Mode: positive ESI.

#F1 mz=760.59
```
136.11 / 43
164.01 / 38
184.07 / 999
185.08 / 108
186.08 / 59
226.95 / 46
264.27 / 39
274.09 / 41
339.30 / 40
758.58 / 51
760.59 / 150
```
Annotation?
Composition C42H83NO8P+; not identified further. Retention time: 546 s.

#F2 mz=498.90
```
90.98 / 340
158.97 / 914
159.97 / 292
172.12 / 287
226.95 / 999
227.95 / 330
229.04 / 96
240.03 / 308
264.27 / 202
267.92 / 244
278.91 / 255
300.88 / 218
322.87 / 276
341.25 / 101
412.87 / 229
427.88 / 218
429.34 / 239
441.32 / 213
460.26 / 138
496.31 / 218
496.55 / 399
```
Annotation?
Reads as inorganic or metal-containing ion. Confidence 0.65. Retention time: 538 s.

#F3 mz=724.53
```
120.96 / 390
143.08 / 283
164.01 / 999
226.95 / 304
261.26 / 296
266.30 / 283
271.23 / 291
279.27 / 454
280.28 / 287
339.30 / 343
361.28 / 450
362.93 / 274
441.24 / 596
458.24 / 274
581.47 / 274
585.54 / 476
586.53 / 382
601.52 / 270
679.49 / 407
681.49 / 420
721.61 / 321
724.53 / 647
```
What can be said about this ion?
Best ion formula, uncertain: C39H76NNaO7P+. This ion alone may not settle the call. Retention time: 586 s.

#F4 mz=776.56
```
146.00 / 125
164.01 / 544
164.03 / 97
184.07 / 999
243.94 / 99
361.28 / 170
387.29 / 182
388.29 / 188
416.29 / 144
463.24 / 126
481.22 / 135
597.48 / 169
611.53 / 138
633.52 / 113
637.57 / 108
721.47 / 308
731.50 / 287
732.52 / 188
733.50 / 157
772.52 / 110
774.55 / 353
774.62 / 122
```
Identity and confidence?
Best ion formula, uncertain: C45H79NO7P+. A better scan would help confirm this. Retention time: 579 s.

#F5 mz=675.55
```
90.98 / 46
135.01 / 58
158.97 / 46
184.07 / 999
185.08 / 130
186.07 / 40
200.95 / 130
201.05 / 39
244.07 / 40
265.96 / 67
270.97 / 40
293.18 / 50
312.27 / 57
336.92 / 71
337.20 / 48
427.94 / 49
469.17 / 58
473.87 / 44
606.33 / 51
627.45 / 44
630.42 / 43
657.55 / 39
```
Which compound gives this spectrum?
Likely formula C37H75N2O6P ([M+H]+, ion C37H76N2O6P+). Class: Sphingolipids. Confidence 0.87. Retention time: 568 s.

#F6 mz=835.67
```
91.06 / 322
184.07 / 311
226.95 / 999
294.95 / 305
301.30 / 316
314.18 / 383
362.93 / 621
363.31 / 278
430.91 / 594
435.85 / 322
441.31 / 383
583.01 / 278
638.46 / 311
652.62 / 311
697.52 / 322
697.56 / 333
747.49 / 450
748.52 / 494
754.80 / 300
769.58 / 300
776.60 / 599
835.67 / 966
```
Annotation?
Best ion formula, uncertain: C47H93N2NaO6P+. This ion alone may not settle the call. Retention time: 572 s.

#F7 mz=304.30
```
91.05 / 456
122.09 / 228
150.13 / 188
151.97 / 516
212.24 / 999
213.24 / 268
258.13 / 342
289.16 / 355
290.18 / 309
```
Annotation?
Composition C21H38N+; not identified further. Retention time: 598 s.

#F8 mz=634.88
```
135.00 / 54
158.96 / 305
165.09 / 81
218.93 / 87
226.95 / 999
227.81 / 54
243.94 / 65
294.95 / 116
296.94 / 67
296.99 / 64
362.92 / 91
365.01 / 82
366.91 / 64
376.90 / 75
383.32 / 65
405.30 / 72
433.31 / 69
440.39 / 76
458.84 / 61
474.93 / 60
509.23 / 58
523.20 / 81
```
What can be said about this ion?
Reads as inorganic or metal-containing ion. Confidence 0.65. Retention time: 589 s.

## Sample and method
Source: Homo sapiens
Acquired on: maXis
Extract: ethyl acetate then methanol
Clinical group: cystic fibrosis
Material: sputum
Method: maXis qTOF, positive mode
Data set: 4y longitudinal
Tags: cystic fibrosis, sputum
